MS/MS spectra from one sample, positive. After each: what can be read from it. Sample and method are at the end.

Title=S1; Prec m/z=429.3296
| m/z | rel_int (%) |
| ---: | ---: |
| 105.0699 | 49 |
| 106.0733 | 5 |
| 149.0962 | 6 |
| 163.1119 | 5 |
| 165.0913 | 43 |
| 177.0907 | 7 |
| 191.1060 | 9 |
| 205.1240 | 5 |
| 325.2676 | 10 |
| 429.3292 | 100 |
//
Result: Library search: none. No formula scored well. Small ions: 165.0913 C10H13O2+, 163.1119 C11H15O+, 149.0962 C10H13O+, 105.0699 C8H9+. Elutes at 1231 s.

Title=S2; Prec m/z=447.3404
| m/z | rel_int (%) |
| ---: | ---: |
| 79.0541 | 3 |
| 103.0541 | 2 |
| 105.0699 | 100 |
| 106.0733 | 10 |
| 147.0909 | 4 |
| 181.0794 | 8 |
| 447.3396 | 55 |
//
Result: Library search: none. Tentative formulas, best first: C27H47N2OS+, score 0.16. Small ions: 105.0699 C8H9+. Elutes at 1079 s.

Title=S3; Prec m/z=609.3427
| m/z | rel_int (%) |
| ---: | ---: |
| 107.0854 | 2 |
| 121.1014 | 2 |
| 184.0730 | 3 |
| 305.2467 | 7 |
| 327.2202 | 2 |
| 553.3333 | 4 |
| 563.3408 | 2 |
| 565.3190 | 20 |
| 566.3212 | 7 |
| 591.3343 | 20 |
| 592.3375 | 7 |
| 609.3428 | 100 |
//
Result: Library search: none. No formula scored well. Mass differences fit H2O to 591.3343. Small ions: 121.1014 C9H13+, 107.0854 C8H11+. Elutes at 958 s.

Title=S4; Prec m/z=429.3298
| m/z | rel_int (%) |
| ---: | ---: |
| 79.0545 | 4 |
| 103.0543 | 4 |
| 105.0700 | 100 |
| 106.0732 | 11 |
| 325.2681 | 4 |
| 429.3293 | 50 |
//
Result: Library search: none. Tentative formulas, best first: C27H45N2S+, score 0.23. Small ions: 105.0700 C8H9+. Elutes at 1100 s.

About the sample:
Species: Orbicella faveolata
Acquired on: impact II
Preparation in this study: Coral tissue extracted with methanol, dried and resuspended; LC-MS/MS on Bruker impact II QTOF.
Health: healthy (SCTLD absent)
Material: coral tissue extract
Setting: Sand
Time: Winter
Study: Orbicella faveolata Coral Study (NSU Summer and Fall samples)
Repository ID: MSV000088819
